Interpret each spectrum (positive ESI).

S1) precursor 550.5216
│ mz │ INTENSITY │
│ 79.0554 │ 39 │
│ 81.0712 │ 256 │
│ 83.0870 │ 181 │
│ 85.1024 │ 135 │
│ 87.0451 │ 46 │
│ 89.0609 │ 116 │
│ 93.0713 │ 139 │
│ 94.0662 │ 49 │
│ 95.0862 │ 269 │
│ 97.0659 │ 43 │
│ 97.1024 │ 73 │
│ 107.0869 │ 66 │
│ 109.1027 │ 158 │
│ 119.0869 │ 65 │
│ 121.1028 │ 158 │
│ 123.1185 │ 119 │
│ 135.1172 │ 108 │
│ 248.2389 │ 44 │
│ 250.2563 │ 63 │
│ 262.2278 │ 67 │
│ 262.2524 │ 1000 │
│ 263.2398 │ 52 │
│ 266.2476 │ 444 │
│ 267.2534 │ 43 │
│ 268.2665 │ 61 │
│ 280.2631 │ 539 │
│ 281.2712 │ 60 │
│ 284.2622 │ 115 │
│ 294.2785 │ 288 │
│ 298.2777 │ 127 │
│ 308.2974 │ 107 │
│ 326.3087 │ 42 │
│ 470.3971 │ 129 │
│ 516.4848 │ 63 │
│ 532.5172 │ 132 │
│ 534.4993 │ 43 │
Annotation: By mass alone: 135.1172 C10H15+, 95.0862 C7H11+. RT 7.0 min.

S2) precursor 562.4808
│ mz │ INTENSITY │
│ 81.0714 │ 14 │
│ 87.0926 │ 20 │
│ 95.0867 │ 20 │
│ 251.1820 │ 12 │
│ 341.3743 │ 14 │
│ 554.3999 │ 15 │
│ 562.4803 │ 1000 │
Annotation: The ion is C33H65NNaO4+. Another ion of the same compound would help confirm this. RT 7.0 min.

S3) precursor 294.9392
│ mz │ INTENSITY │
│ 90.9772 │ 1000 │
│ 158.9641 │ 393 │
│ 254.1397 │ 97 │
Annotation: Likely inorganic or metal-containing ion. Confidence 0.80. RT 7.3 min.

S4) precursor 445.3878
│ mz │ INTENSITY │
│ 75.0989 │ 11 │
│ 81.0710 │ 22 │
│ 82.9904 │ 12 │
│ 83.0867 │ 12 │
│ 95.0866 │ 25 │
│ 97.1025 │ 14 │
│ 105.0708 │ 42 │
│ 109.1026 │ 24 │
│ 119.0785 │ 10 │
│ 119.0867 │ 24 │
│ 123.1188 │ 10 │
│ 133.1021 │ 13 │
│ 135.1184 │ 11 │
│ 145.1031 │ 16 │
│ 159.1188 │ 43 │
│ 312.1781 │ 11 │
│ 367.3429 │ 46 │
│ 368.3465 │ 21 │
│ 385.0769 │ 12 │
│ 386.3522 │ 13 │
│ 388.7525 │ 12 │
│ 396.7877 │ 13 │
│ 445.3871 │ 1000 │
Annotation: Precursor loses C6H6 to 367.3429. By mass alone: 133.1021 C10H13+. RT 7.7 min.

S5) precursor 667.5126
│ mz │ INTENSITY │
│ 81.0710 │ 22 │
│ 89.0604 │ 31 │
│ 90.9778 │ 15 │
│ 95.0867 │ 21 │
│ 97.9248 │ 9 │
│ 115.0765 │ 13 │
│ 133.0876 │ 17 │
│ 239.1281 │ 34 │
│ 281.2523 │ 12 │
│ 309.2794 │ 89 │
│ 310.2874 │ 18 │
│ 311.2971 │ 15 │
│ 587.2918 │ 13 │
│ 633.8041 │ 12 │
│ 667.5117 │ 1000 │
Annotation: By mass alone: 89.0604 C4H9O2+. Possible markers: 89.0604 (polyethylene glycol unit). Candidate ion formulas, none certain: C39H71O8+ 0.15. RT 7.4 min.

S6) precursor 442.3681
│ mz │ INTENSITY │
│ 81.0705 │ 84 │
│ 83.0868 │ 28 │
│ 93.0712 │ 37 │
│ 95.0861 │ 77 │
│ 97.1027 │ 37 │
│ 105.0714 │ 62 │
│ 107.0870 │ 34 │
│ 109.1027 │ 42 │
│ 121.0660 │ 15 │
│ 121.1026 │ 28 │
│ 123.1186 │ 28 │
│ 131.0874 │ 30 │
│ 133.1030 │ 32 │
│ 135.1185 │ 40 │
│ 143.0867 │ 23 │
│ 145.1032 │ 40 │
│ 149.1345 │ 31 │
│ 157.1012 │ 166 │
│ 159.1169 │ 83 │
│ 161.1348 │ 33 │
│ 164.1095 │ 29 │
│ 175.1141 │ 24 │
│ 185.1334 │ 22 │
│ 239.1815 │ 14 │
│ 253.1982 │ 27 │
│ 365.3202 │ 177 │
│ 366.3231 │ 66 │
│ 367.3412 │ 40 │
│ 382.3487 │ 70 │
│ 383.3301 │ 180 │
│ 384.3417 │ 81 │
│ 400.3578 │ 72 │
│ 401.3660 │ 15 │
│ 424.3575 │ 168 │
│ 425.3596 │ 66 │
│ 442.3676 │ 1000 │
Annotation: Precursor loses H2O to 424.3575, C2H2O to 400.3578, C2H4O2 to 382.3487. Candidate ion formulas, none certain: C29H48NO2+ 0.96. If right, neutral C29H47NO2, [M+H]+. Assuming C29H48NO2+: assigned ions: 424.3575 C29H46NO+, 400.3578 C27H46NO+, 383.3301 C27H43O+, 382.3487 C27H44N+, 365.3202 C27H41+, 185.1334 C14H17+, 159.1169 C12H15+, 157.1012 C12H13+, 95.0861 C7H11+, 81.0705 C6H9+. RT 7.7 min.

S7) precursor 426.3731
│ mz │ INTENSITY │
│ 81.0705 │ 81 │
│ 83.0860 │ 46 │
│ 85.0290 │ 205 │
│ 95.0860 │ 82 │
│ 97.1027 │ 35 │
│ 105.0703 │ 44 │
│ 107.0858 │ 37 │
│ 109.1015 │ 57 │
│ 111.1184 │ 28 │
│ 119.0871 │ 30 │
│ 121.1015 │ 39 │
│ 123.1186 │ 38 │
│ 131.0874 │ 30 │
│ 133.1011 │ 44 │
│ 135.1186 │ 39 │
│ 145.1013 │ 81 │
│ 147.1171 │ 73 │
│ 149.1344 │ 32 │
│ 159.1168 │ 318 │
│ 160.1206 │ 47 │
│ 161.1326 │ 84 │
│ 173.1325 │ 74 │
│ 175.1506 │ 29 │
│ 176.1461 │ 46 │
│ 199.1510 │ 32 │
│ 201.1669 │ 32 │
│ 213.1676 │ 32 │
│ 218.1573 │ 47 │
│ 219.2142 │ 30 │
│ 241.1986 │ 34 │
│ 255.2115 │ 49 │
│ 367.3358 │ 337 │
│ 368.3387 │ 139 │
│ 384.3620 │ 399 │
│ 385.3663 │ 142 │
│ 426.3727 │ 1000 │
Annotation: Best ion formula, uncertain: C29H48NO+. A better scan would help confirm this. Confidence 0.72. RT 7.5 min.
Fragment ions: 81.0705 C6H9+; 83.0860 C6H11+; 95.0860 C7H11+; 105.0703 C8H9+; 107.0858 C8H11+; 109.1015 C8H13+; 121.1015 C9H13+; 133.1011 C10H13+; 145.1013 C11H13+; 147.1171 C11H15+; 159.1168 C12H15+; 161.1326 C12H17+; 173.1325 C13H17+; 255.2115 C19H27+; 367.3358 C27H43+; 384.3620 C27H46N+; 426.3727 C29H48NO+ precursor

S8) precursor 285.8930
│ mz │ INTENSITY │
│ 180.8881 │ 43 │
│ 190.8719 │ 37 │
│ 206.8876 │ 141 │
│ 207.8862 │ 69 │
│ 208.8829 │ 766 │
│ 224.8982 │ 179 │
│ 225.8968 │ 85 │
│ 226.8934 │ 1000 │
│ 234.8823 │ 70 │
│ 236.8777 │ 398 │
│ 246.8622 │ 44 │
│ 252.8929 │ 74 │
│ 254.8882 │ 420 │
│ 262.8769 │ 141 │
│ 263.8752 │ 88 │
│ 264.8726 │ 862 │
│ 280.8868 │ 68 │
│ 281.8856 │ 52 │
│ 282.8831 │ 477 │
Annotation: Likely inorganic or metal-containing ion. Confidence 0.80. RT 7.9 min.

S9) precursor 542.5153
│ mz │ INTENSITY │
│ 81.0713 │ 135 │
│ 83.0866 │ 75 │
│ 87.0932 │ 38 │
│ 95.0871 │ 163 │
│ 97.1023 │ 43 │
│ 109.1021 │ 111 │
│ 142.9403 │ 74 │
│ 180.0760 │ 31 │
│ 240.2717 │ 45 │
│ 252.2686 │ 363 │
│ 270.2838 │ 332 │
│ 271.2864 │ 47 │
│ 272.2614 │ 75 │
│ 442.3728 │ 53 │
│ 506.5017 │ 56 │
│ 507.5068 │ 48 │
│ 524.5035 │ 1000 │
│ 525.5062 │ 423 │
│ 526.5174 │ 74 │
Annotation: Best ion formula, uncertain: C33H68NO4+. This spectrum alone may not be enough to confirm it. Confidence 0.61. RT 7.4 min.
Fragment ions: 83.0866 C6H11+; 97.1023 C7H13+; 109.1021 C8H13+; 252.2686 C17H34N+; 524.5035 C33H66NO3+

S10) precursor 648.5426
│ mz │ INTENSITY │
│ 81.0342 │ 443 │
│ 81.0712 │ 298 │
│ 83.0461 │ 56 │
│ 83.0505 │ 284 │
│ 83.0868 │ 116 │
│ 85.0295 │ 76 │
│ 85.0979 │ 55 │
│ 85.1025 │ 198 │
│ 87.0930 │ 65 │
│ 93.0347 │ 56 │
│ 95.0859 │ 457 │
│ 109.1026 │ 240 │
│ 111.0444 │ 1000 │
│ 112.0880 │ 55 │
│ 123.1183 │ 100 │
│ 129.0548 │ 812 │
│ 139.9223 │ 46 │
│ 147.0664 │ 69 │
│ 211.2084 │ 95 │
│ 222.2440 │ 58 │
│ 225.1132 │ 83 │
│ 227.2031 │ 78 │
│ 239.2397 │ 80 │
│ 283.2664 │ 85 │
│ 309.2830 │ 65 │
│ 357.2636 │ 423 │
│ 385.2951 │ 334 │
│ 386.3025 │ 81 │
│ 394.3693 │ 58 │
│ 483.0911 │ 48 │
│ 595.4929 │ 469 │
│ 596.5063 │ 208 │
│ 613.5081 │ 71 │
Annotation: By mass alone: 129.0548 C6H9O3+, 111.0444 C6H7O2+, 95.0859 C7H11+, 81.0342 C5H5O+. RT 7.0 min.

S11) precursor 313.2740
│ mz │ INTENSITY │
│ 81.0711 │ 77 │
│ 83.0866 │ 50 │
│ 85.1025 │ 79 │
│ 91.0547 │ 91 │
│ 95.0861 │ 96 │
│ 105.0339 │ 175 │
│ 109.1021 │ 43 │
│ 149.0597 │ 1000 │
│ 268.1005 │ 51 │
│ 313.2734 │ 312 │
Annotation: The ion is C19H37O3+. RT 6.9 min.

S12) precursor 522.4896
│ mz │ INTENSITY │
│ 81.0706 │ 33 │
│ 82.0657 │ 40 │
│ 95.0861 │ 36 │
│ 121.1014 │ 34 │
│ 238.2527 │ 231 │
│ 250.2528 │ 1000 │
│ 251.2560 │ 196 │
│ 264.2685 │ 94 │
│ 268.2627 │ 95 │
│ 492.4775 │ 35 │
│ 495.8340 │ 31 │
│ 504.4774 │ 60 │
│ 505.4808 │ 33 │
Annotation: A weak lead: Cer 33:2;O2, C33H63NO3, [M+H]+. Confidence 0.58. RT 7.0 min.
Fragment ions: 82.0657 C5H8N+; 238.2527 C16H32N+; 250.2528 C17H32N+; 264.2685 C18H34N+; 504.4774 C33H62NO2+

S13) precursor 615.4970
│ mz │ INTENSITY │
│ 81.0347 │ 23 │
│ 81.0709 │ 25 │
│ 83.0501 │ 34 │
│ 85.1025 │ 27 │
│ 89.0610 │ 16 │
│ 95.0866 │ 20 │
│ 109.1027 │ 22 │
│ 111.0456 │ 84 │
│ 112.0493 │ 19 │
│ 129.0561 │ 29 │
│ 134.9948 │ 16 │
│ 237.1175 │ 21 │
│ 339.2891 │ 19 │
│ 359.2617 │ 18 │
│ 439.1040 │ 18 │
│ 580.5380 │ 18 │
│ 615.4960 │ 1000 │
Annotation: Best ion formula, uncertain: C39H67O5+. RT 7.0 min.

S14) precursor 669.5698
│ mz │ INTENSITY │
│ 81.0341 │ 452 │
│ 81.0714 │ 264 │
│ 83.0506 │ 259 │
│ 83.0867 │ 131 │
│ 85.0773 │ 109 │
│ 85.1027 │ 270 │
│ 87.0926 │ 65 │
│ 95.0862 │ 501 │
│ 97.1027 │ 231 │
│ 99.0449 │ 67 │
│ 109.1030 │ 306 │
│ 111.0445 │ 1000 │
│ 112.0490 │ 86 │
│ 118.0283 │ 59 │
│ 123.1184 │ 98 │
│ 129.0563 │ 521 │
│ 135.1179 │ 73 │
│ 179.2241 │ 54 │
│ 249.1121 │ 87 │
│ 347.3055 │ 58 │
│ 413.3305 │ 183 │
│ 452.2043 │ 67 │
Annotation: By mass alone: 111.0445 C6H7O2+, 95.0862 C7H11+, 81.0341 C5H5O+. RT 7.0 min.

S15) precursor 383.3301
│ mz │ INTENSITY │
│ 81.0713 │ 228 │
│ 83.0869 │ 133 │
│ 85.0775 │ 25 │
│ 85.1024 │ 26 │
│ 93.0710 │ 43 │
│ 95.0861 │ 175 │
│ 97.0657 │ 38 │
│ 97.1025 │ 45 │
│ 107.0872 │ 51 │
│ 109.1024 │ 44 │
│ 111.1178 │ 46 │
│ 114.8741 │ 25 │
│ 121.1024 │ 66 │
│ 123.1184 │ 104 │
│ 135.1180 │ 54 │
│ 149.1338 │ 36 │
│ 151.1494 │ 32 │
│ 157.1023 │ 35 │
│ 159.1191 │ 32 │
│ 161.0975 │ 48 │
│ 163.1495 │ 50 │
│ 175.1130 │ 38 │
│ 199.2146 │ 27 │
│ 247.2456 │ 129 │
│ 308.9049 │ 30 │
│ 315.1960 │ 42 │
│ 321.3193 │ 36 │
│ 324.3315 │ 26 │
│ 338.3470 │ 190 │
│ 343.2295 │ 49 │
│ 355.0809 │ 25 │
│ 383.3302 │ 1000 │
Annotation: Best ion formula, uncertain: C27H43O+. RT 7.5 min.

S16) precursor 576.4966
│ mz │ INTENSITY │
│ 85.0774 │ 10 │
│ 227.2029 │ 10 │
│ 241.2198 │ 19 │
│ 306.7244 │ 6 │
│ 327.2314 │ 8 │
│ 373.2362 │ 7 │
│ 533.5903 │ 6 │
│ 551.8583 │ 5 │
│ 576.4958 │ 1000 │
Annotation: The ion is C34H67NNaO4+. Another ion of the same compound would help confirm this. RT 7.4 min.

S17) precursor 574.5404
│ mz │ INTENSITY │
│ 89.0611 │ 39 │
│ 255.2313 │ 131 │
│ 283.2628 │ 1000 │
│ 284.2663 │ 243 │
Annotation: Candidate ion formulas, none certain: C34H72NO5+ 0.67. If right, neutral C34H68O5, [M+NH4]+. Assuming C34H72NO5+: fragments: 283.2628 C18H35O2+, 255.2313 C16H31O2+. RT 7.7 min.

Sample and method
Species: Homo sapiens
Mass spectrometer: Q Exactive
Preparation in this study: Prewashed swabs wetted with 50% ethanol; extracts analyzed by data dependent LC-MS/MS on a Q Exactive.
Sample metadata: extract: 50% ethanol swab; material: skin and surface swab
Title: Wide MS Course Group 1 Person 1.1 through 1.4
